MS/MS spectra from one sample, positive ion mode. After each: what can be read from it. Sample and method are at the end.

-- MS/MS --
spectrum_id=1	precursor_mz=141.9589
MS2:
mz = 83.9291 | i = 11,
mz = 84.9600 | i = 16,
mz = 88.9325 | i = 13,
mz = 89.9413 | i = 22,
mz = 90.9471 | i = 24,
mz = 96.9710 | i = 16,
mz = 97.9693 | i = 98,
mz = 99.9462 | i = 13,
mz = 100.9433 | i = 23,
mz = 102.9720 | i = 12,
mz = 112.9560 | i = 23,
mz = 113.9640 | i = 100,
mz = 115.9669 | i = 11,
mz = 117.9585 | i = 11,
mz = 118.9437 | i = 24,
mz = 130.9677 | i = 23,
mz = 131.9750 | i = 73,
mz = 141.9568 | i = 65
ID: Reads as inorganic or metal-containing ion. Retention 14.8 min.

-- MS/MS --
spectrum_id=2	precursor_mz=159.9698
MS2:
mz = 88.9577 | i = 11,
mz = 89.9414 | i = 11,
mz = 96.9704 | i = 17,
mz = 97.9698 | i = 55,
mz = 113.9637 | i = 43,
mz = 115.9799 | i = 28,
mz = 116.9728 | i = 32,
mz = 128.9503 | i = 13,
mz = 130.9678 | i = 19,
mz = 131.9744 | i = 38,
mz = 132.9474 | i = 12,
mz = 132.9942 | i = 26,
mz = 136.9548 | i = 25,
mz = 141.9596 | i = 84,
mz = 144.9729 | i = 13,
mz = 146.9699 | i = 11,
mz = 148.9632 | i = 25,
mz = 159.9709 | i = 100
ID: Tentative composition C4H2NO4S+. Retention 14.8 min.

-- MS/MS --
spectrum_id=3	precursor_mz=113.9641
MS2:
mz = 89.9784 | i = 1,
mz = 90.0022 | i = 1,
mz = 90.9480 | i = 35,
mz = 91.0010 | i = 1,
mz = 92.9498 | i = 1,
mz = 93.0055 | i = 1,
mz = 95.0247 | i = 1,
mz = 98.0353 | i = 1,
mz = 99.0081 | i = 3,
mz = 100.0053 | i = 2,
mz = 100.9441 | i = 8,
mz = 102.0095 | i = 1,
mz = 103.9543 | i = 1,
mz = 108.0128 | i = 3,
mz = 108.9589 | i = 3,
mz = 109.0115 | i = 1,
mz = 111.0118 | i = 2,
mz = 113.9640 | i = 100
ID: Reads as inorganic or metal-containing ion. Retention 14.8 min.

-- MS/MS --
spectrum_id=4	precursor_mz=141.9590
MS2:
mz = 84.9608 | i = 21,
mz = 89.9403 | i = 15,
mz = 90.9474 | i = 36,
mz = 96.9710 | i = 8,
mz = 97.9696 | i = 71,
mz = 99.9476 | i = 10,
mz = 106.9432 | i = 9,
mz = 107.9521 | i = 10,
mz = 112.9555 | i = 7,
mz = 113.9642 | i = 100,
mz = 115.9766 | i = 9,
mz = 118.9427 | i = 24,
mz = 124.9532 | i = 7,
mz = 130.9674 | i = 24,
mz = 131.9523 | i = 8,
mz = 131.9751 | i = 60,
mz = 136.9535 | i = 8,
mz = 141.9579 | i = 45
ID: Reads as inorganic or metal-containing ion. Retention 14.8 min.

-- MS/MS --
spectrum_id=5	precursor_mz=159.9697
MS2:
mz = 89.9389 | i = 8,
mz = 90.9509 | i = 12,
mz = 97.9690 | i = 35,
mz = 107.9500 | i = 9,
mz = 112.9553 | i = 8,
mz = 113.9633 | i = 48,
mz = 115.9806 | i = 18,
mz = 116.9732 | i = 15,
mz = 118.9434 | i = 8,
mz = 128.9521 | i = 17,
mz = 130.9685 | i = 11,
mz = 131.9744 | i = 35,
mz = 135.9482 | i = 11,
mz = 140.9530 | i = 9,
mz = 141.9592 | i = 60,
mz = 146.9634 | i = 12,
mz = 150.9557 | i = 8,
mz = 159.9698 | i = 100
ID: Reads as inorganic or metal-containing ion. Retention 14.8 min.

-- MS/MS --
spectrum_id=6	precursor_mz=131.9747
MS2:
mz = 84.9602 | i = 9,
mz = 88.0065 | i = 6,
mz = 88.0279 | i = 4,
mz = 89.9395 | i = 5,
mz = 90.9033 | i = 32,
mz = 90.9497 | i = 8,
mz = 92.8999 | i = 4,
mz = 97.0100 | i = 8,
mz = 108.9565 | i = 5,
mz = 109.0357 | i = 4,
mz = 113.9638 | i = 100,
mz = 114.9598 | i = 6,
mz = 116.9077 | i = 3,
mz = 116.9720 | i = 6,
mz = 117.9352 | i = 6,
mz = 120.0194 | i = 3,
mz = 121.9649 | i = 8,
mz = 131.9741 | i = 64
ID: Reads as inorganic or metal-containing ion. Retention 14.8 min.

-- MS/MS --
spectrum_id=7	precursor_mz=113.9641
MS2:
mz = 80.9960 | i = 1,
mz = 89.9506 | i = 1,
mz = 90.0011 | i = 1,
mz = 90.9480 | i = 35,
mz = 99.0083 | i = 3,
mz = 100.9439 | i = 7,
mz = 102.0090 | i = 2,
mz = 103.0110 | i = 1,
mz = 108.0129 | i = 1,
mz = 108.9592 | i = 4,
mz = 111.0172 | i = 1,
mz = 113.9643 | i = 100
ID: Reads as inorganic or metal-containing ion. Retention 14.9 min.

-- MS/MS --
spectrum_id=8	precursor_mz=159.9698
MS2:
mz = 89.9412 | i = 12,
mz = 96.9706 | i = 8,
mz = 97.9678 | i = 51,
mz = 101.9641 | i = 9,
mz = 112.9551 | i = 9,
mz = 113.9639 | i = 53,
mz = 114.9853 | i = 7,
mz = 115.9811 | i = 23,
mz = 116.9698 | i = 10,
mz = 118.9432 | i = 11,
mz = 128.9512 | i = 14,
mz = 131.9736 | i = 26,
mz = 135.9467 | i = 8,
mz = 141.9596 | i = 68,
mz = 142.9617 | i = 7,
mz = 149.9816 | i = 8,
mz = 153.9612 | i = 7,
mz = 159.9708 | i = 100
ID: Reads as inorganic or metal-containing ion. Retention 14.9 min.

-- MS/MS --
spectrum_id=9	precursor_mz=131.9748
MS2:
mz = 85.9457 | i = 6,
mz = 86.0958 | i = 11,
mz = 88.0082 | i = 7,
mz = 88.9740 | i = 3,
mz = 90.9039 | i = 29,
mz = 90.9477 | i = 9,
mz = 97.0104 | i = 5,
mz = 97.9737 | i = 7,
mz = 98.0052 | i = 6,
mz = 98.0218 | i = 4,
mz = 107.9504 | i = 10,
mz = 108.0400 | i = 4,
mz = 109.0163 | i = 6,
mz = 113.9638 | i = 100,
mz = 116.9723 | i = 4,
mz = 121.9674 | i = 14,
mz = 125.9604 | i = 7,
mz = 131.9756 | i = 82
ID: Reads as inorganic or metal-containing ion. Retention 14.9 min.

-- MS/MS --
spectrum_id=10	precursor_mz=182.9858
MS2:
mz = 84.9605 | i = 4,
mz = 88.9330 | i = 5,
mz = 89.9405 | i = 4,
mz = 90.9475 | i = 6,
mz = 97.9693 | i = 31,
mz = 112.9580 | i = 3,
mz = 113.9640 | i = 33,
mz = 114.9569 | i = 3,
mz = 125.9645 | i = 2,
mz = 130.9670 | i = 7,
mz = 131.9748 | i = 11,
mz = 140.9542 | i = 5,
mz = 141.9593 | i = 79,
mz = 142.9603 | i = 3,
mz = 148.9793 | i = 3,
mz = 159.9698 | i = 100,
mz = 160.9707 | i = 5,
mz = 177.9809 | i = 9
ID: Reads as inorganic or metal-containing ion. Retention 14.9 min.

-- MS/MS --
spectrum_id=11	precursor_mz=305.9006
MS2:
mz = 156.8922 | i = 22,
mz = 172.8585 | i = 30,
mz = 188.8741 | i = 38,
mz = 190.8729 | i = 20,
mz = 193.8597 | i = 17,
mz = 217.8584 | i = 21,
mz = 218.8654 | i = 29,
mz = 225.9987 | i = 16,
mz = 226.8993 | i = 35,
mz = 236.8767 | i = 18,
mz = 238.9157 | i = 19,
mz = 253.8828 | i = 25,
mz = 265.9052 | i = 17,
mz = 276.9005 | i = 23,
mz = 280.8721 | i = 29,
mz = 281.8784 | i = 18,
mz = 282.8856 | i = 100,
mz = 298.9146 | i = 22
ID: Reads as inorganic or metal-containing ion. Retention 14.9 min.

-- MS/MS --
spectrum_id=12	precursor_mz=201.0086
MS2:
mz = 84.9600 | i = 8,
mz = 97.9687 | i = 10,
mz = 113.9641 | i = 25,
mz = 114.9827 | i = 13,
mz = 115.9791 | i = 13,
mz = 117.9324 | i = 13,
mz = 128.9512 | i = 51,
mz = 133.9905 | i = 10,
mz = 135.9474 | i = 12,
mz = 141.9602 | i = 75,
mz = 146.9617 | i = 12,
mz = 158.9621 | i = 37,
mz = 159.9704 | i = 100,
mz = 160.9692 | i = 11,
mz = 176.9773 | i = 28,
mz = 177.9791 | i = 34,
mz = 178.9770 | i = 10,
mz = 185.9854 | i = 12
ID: Reads as inorganic or metal-containing ion. Retention 14.9 min.

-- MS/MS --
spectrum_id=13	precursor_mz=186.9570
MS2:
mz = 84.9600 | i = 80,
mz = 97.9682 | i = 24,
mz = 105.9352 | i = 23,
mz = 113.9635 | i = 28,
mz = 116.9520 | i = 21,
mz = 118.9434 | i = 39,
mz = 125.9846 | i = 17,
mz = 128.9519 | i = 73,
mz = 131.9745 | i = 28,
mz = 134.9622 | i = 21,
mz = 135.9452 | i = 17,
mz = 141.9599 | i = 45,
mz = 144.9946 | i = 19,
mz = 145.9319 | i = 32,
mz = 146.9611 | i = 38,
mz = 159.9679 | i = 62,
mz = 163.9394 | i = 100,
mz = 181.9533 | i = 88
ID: Reads as inorganic or metal-containing ion. Retention 14.9 min.

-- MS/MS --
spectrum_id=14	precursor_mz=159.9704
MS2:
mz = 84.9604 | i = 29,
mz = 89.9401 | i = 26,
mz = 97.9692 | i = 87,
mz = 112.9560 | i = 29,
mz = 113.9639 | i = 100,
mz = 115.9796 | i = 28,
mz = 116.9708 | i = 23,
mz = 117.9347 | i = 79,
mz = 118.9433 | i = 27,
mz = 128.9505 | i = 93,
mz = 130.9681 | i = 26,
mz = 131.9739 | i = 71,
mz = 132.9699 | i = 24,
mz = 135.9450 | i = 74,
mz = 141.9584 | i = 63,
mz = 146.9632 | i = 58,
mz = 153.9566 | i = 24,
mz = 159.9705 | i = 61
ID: Reads as inorganic or metal-containing ion. Retention 15.0 min.

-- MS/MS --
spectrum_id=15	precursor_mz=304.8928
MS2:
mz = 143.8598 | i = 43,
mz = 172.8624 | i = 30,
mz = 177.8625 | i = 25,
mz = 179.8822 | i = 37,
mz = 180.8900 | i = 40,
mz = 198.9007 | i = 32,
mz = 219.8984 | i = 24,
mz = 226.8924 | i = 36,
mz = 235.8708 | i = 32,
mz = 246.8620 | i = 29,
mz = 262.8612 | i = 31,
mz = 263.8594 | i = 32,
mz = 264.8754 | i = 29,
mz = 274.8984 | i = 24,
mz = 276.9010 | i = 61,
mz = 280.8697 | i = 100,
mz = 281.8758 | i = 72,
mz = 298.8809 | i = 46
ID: Reads as inorganic or metal-containing ion. Retention 15.0 min.

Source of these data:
Sample origin: Homo sapiens
Acquired on: maXis 4G
Study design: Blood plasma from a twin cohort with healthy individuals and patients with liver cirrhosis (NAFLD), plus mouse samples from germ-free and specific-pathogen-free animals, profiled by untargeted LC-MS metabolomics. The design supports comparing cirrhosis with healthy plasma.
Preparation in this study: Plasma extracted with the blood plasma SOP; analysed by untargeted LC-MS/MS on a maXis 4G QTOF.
Clinical group: healthy
Material: blood plasma
Dataset: Nobel twin study blood plasma
Keywords: blood, serum, twins, NAFLD, Cirrhosis
